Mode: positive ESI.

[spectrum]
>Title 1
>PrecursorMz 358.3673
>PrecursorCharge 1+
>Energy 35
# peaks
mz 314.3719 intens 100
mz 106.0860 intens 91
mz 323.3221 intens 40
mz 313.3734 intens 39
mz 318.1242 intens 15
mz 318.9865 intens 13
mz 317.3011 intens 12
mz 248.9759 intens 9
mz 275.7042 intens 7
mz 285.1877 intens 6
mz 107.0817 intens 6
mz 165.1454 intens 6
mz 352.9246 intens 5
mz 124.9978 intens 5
Fragments with one fitting formula: 107.0817 C3H11N2O2+, 106.0860 C4H12NO2+. No confident formula. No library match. Retention time: 45.3 min.

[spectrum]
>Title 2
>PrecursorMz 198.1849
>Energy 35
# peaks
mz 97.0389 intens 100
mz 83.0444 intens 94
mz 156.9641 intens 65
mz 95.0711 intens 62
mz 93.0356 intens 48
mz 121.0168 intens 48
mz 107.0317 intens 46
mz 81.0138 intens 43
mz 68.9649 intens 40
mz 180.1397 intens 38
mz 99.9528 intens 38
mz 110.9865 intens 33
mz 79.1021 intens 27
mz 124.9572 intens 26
Tentative composition C12H24NO+. Some main peaks are unassigned, so the spectrum may be mixed. The spectrum may be mixed. Retention time: 45.4 min.

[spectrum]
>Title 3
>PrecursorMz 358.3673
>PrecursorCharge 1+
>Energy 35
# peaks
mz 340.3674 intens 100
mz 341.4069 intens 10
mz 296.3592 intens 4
Tentative composition C22H48NO2+. Some main peaks are unassigned, so the spectrum may be mixed. Retention time: 45.5 min.

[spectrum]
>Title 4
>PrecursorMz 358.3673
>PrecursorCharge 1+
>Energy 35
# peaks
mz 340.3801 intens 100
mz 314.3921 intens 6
Tentative composition C22H48NO2+. Some main peaks are unassigned, so the spectrum may be mixed. Retention time: 45.6 min.

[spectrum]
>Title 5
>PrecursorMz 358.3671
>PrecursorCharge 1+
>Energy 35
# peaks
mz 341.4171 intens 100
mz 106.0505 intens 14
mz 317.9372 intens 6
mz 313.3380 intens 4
Ion formula C22H48NO2+; adduct and structure open. This scan alone may not settle the call. Some main peaks are unassigned, so the spectrum may be mixed. Retention time: 45.7 min.

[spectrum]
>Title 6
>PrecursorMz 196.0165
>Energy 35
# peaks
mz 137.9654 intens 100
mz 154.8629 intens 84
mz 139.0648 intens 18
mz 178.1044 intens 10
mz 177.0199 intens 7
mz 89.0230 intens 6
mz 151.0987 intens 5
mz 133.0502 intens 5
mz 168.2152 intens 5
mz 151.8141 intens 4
Reads as inorganic or metal-containing ion. The spectrum may be mixed. Retention time: 45.7 min.

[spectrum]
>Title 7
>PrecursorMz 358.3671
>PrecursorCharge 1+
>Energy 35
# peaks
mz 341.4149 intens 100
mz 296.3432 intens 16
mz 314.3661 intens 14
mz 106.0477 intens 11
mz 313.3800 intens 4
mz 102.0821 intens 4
Ion formula C22H48NO2+; adduct and structure open. This scan alone may not settle the call. Some main peaks are unassigned, so the spectrum may be mixed. Retention time: 45.8 min.

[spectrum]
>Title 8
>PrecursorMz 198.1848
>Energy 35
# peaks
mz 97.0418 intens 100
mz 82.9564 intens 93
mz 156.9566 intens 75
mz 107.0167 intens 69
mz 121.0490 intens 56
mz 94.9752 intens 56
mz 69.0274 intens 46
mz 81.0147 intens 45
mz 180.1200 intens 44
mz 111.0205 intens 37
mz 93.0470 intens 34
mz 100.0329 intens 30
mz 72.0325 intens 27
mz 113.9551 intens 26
Tentative composition C12H24NO+. Some main peaks are unassigned, so the spectrum may be mixed. The spectrum may be mixed. Retention time: 45.8 min.

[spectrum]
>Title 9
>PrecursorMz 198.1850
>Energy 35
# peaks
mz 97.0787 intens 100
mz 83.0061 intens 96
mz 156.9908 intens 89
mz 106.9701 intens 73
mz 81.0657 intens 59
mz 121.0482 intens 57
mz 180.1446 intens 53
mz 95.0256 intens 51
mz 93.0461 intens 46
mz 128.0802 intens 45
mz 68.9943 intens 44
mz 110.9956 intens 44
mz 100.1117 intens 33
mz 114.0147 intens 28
Tentative composition C12H24NO+. This spectrum alone may not be enough to confirm it. Some main peaks are unassigned, so the spectrum may be mixed. Retention time: 45.8 min.

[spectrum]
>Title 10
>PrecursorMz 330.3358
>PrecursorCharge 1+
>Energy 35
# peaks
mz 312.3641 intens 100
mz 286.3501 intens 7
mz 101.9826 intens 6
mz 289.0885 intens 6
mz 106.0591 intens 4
Tentative composition C20H44NO2+. Some main peaks are unassigned, so the spectrum may be mixed. Retention time: 45.9 min.

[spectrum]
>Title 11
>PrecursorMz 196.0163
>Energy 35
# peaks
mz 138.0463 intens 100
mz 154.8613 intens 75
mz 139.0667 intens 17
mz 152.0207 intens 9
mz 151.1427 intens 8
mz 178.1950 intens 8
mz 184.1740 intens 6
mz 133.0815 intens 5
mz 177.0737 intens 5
Reads as inorganic or metal-containing ion. This scan alone may not settle the call. The spectrum may be mixed. Retention time: 45.9 min.

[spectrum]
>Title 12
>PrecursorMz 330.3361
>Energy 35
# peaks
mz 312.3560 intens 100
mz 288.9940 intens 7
Tentative composition C20H44NO2+. Some main peaks are unassigned, so the spectrum may be mixed. Retention time: 45.9 min.

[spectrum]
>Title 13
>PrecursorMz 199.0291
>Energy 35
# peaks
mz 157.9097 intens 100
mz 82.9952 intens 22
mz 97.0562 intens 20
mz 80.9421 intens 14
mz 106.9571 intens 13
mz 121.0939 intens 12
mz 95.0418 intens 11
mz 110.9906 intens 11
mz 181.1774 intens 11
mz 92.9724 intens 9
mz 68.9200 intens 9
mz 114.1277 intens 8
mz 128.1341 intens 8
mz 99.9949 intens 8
No confident formula. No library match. Retention time: 46.0 min.

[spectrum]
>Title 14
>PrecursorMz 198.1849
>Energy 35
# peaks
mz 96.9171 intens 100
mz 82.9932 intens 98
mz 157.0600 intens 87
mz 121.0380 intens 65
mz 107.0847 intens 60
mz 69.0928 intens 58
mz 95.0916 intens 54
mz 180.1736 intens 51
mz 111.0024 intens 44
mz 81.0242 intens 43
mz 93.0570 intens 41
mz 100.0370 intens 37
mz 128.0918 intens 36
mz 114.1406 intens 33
Tentative composition C12H24NO+. Some main peaks are unassigned, so the spectrum may be mixed. Retention time: 46.2 min.

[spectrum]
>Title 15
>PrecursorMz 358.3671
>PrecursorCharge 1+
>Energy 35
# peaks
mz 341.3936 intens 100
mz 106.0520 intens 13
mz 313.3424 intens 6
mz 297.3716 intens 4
Tentative composition C22H48NO2+. Some main peaks are unassigned, so the spectrum may be mixed. Retention time: 46.2 min.

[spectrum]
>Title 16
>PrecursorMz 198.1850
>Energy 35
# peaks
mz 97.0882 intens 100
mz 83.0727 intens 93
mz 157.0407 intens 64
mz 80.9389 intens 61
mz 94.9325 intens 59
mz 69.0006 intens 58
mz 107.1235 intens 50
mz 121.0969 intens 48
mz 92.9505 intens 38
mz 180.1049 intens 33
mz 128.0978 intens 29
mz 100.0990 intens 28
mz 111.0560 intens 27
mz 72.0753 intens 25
Tentative composition C12H24NO+. Some main peaks are unassigned, so the spectrum may be mixed. Retention time: 46.3 min.

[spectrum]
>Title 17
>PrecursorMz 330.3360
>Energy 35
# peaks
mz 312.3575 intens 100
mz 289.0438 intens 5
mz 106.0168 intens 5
Tentative composition C20H44NO2+. Some main peaks are unassigned, so the spectrum may be mixed. Retention time: 46.3 min.

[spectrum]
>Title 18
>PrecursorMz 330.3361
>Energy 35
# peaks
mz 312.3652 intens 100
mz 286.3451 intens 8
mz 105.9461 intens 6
Tentative composition C20H44NO2+. Some main peaks are unassigned, so the spectrum may be mixed. Retention time: 46.3 min.

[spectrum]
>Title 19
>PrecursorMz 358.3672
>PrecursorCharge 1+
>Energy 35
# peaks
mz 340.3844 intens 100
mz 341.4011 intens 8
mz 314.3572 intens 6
Tentative composition C22H48NO2+. Some main peaks are unassigned, so the spectrum may be mixed. Retention time: 46.4 min.

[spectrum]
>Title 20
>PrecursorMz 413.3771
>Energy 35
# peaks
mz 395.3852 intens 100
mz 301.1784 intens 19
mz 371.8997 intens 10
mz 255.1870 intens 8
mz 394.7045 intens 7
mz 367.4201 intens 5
Tentative composition C29H49O+. This scan alone may not settle the call. Some main peaks are unassigned, so the spectrum may be mixed. Retention time: 46.4 min.

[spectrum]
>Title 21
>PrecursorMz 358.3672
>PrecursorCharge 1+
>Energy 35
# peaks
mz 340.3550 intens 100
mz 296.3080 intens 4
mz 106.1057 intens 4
Tentative composition C22H48NO2+. Retention time: 46.5 min.

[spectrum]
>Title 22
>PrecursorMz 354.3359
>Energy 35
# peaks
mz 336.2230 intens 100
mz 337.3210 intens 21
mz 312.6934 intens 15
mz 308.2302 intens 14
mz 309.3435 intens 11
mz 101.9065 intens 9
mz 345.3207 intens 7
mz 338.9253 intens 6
Tentative composition C22H44NO2+. This scan alone may not settle the call. Some main peaks are unassigned, so the spectrum may be mixed. Retention time: 46.5 min.

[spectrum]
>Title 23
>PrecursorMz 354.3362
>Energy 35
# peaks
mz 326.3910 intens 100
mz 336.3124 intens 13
Tentative composition C22H44NO2+. This scan alone may not settle the call. Some main peaks are unassigned, so the spectrum may be mixed. Retention time: 46.5 min.

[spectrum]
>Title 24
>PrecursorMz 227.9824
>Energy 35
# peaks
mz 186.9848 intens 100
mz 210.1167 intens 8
Reads as inorganic or metal-containing ion. This scan alone may not settle the call. Retention time: 46.6 min.

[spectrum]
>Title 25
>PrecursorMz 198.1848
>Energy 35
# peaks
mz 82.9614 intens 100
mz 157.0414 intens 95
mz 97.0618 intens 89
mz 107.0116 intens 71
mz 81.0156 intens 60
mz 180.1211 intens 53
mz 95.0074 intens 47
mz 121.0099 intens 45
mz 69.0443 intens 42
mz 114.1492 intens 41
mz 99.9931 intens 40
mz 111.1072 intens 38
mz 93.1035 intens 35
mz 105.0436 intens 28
Tentative composition C12H24NO+. Some main peaks are unassigned, so the spectrum may be mixed. Retention time: 46.7 min.

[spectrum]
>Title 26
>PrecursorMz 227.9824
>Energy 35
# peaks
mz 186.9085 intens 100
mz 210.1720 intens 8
Reads as inorganic or metal-containing ion. This scan alone may not settle the call. The spectrum may be mixed. Retention time: 46.7 min.

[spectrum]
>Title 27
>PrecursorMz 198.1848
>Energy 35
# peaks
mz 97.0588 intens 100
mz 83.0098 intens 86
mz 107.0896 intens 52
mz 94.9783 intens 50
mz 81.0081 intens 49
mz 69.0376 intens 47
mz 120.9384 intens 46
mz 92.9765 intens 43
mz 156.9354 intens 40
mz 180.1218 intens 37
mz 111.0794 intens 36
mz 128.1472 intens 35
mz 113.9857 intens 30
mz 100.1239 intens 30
Tentative composition C12H24NO+. Some main peaks are unassigned, so the spectrum may be mixed. Retention time: 46.7 min.

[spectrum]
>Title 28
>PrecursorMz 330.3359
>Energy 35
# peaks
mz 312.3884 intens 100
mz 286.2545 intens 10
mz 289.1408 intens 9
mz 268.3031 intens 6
Tentative composition C20H44NO2+. Some main peaks are unassigned, so the spectrum may be mixed. Retention time: 46.7 min.

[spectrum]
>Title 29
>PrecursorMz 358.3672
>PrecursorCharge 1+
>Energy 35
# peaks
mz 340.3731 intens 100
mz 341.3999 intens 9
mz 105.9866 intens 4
Tentative composition C22H48NO2+. Some main peaks are unassigned, so the spectrum may be mixed. Retention time: 46.8 min.

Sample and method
Mass spectrometer: LTQ-FT (Thermo Fisher Scientific)
Run details: a blank or control run
Title: LC-MS analysis of parsley
